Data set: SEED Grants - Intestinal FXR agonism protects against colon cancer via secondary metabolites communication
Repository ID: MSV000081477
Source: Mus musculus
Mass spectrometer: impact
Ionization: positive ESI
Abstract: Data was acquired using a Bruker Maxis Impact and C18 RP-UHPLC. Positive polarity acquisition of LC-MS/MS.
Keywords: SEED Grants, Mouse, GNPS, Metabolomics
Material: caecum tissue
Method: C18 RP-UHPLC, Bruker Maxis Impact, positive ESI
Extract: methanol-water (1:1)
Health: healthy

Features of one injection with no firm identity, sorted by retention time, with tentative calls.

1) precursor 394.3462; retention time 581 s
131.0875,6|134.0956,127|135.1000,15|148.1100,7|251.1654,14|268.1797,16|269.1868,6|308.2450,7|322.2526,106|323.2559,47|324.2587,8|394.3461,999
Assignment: [M+H]+ of C28H43N, probably DODPA, CC(C)(C)CC(C)(C)c1ccc(Nc2ccc(C(C)(C)CC(C)(C)C)cc2)cc1. Class: Benzene and substituted derivatives. A better scan would help confirm this. (p = 0.72).
Ranked candidates for C28H43N [M+H]+: 72% DODPA, CC(C)(C)CC(C)(C)c1ccc(Nc2ccc(C(C)(C)CC(C)(C)C)cc2)cc1; 5% CCC(C)CC(C)(C)c1ccc(Nc2ccc(C(C)(C)CC(C)(C)C)cc2)cc1; 23% not listed
Peaks: 394.3461: precursor; 322.2526: C23H32N+ (*C(C)(C)c1ccc(Nc2ccc(C(C)(C)CC(C)(C)C)cc2)cc1); 134.0956: C9H12N+

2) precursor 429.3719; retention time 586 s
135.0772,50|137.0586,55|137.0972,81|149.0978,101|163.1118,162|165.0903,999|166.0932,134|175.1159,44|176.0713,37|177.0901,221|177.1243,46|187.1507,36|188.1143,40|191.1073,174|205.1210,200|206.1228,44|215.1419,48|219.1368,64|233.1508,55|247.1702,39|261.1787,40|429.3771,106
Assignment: Composition C29H49O2+; not identified further. A better scan would help confirm this. (p = 0.96).
Peaks: 429.3771: precursor; 191.1073: C12H15O2+; 177.0901: C11H13O2+; 165.0903: C10H13O2+; 163.1118: C11H15O+

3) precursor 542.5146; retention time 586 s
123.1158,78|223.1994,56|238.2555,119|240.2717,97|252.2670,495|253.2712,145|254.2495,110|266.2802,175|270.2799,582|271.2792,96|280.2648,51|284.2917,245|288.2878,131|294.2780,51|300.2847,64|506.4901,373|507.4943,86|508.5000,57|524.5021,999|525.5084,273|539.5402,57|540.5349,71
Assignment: Composition C33H68NO4+; not identified further. A better scan would help confirm this.

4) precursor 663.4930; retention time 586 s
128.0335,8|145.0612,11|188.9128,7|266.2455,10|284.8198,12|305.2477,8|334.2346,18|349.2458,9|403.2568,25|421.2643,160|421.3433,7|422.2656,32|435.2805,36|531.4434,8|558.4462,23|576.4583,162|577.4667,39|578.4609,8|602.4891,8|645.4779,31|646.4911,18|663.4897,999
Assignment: Tentatively Topostin D (D640), CCCCCCCCCCCCCC(CC(=O)NCC(=O)NC(CO)C(=O)O)OC(=O)CCCCCCCCCCCC(C)C or a related isomer (C36H68N2O7, [M+Na]+).

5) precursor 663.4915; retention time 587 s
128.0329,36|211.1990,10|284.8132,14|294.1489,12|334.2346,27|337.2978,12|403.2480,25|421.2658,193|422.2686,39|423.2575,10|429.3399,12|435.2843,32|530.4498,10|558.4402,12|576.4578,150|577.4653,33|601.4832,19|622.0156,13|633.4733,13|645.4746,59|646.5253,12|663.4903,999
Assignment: Tentatively Topostin D (D640), CCCCCCCCCCCCCC(CC(=O)NCC(=O)NC(CO)C(=O)O)OC(=O)CCCCCCCCCCCC(C)C or a related isomer (C36H68N2O7, [M+Na]+). Class: Carboxylic acids and derivatives. (p = 0.52).
Ranked candidates for C36H68N2O7 [M+Na]+: 30% CC(C)CCCCCCCCCCCC(=O)OC(CCCCCCCCCCC(C)C)CC(=O)NCC(=O)NC(CO)C(=O)O; 11% Topostin D (D640), CCCCCCCCCCCCCC(CC(=O)NCC(=O)NC(CO)C(=O)O)OC(=O)CCCCCCCCCCCC(C)C; 4% NAGlySer 15:0/16:0, CCCCCCCCCCCCCCC(=O)OC(CCCCCCCC)CCCCCCC(=O)NCC(=O)NC(CO)C(=O)O; 3% CC(C)CCCCCCCCCCCC(CC(=O)NCC(=O)NC(CO)C(=O)O)OC(=O)CCCCCCCCCCC(C)C (in silico); 52% not listed
Peaks: 663.4903: precursor; 576.4578: C33H63NNaO5+ (loss of C3H5NO2); 435.2843: C22H40N2NaO5+; 421.2658: C21H38N2NaO5+; 334.2346: C18H33NNaO3+; 294.1489: C19H20NO2+

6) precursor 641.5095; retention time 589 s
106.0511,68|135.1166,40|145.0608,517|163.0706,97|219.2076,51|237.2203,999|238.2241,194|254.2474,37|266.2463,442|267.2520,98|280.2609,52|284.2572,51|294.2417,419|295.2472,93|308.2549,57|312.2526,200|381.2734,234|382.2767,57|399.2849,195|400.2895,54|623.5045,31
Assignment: C36H69N2O7+; most likely C36H68N2O7 as [M+H]+. No structure assigned. Class: Carboxylic acids and derivatives. (p = 1.00).
Ranked candidates for C36H68N2O7 [M+H]+: 21% Topostin D (D640), CCCCCCCCCCCCCC(CC(=O)NCC(=O)NC(CO)C(=O)O)OC(=O)CCCCCCCCCCCC(C)C; 20% CC(C)CCCCCCCCCCCC(=O)OC(CCCCCCCCCCC(C)C)CC(=O)NCC(=O)NC(CO)C(=O)O; 13% NAGlySer 15:0/16:0, CCCCCCCCCCCCCCC(=O)OC(CCCCCCCC)CCCCCCC(=O)NCC(=O)NC(CO)C(=O)O; 46% not listed
Peaks: 399.2849: C21H39N2O5+; 381.2734: C21H37N2O4+; 312.2526: C18H34NO3+; 294.2417: C18H32NO2+; 284.2572: C17H34NO2+; 237.2203: C16H29O+; 219.2076: C11H27N2O2+; 163.0706: C5H11N2O4+; 145.0608: C5H9N2O3+; 135.1166: C10H15+

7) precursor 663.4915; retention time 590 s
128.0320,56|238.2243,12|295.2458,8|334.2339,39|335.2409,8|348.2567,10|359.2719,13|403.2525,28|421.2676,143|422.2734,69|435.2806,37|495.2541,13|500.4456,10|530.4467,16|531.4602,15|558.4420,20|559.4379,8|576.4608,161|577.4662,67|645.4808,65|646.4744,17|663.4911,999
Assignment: Tentatively Topostin D (D640), CCCCCCCCCCCCCC(CC(=O)NCC(=O)NC(CO)C(=O)O)OC(=O)CCCCCCCCCCCC(C)C or a related isomer (C36H68N2O7, [M+Na]+). (p = 0.52).
Ranked candidates for C36H68N2O7 [M+Na]+: 30% CC(C)CCCCCCCCCCCC(=O)OC(CCCCCCCCCCC(C)C)CC(=O)NCC(=O)NC(CO)C(=O)O; 11% Topostin D (D640), CCCCCCCCCCCCCC(CC(=O)NCC(=O)NC(CO)C(=O)O)OC(=O)CCCCCCCCCCCC(C)C; 4% NAGlySer 15:0/16:0, CCCCCCCCCCCCCCC(=O)OC(CCCCCCCC)CCCCCCC(=O)NCC(=O)NC(CO)C(=O)O; 3% CC(C)CCCCCCCCCCCC(CC(=O)NCC(=O)NC(CO)C(=O)O)OC(=O)CCCCCCCCCCC(C)C (in silico); 52% not listed
Peaks: 663.4911: precursor; 645.4808: C36H66N2NaO6+ (loss of H2O); 559.4379: C35H59O5+; 531.4602: C31H63O6+; 421.2676: C21H38N2NaO5+; 334.2339: C18H33NNaO3+; 128.0320: C3H7NNaO3+

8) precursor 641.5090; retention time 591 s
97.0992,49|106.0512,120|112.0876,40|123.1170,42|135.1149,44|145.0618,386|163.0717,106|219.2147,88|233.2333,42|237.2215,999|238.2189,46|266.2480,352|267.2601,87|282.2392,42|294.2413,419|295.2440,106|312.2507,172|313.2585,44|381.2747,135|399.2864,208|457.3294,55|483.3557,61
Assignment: C36H69N2O7+; most likely C36H68N2O7 as [M+H]+. No structure assigned. (p = 0.94).
Ranked candidates for C36H68N2O7 [M+H]+: 10% CC(C)CCCCCCCCCCCC(=O)OC(CCCCCCCCCCC(C)C)CC(=O)NCC(=O)NC(CO)C(=O)O; 8% Topostin D (D640), CCCCCCCCCCCCCC(CC(=O)NCC(=O)NC(CO)C(=O)O)OC(=O)CCCCCCCCCCCC(C)C; 82% not listed
Peaks: 399.2864: C21H39N2O5+; 381.2747: C21H37N2O4+; 266.2480: C17H32NO+; 237.2215: C16H29O+; 163.0717: C5H11N2O4+; 123.1170: C9H15+

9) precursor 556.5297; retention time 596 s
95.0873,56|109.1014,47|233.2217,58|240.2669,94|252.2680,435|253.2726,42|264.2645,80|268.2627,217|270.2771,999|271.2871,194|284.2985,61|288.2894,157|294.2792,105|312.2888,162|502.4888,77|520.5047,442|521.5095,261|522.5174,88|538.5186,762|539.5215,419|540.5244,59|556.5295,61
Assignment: Composition C34H70NO4+; not identified further. A better scan would help confirm this.

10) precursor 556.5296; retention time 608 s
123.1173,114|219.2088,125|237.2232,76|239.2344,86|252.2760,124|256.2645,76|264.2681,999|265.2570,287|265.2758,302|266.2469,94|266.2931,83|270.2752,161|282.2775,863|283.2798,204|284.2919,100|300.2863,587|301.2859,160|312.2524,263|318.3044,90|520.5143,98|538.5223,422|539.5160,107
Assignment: Best ion formula, uncertain: C34H70NO4+. This spectrum alone may not be enough to confirm it.

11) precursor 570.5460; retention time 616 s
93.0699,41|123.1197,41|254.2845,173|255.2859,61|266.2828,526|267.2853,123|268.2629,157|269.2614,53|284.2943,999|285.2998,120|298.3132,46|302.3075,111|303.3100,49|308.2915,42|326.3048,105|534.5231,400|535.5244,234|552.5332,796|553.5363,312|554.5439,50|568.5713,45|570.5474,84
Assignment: Tentatively the lipid Cer 35:0;O3 (C35H71NO4, [M+H]+). (p = 0.51).
Peaks: 570.5474: precursor; 552.5332: C35H70NO3+ (loss of H2O); 534.5231: C35H68NO2+ (loss of 2 H2O); 326.3048: C20H40NO2+; 284.2943: C18H38NO+; 268.2629: C17H34NO+; 254.2845: C17H36N+; 93.0699: C7H9+

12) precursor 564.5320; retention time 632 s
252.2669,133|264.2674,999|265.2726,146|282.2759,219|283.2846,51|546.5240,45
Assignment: C36H70NO3+; most likely C36H69NO3 as [M+H]+. No structure assigned. Class: Sphingolipids. A better scan would help confirm this. (p = 0.90).
Peaks: 546.5240: C36H68NO2+ (loss of H2O); 264.2674: C18H34N+

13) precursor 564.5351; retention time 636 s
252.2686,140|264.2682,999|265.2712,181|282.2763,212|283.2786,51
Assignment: Tentatively the lipid Cer 36:2;O2 (C36H69NO3, [M+H]+). A better scan would help confirm this. (p = 0.54).
Peaks: 264.2682: C18H34N+; 252.2686: C17H34N+

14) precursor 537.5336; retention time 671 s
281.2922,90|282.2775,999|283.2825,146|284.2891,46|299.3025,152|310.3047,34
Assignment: Composition C34H69N2O2+; not identified further. A better scan would help confirm this.

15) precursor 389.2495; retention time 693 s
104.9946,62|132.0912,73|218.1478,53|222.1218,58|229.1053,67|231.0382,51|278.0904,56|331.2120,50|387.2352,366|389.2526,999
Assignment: Formula candidates: C18H38NaO7+ (score 0.11, explains 63%).

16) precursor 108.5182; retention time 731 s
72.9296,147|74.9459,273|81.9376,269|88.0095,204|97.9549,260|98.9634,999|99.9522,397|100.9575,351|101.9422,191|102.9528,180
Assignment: Reads as inorganic or metal-containing ion. (p = 0.80)

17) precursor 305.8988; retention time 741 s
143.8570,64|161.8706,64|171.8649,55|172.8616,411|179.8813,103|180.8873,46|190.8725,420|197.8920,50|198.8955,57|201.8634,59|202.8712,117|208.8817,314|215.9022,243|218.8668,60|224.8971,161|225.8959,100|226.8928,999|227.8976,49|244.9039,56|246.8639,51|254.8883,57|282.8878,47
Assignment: Reads as inorganic or metal-containing ion. (p = 0.80)

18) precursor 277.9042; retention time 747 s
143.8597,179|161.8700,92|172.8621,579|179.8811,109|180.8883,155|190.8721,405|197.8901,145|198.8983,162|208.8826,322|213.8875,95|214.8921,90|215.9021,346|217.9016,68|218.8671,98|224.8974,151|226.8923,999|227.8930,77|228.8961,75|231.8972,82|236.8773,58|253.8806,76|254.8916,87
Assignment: Reads as inorganic or metal-containing ion. (p = 0.80)

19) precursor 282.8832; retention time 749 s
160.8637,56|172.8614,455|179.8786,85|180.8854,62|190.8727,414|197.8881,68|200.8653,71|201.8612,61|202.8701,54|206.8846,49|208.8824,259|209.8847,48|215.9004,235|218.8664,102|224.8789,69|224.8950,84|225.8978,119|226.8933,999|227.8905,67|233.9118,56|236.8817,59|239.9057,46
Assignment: Reads as inorganic or metal-containing ion. (p = 0.80)

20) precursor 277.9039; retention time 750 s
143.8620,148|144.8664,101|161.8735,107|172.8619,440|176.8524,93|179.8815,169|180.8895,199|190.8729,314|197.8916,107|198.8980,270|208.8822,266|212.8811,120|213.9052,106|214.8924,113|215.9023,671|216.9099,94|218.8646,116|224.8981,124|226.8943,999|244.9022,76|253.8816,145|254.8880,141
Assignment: Reads as inorganic or metal-containing ion. (p = 0.80)

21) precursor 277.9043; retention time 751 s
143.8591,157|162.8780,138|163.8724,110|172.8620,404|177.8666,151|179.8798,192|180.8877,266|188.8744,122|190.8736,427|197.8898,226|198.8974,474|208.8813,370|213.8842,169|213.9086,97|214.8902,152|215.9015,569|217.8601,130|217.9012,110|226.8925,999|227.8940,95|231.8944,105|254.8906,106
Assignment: Reads as inorganic or metal-containing ion. (p = 0.80)
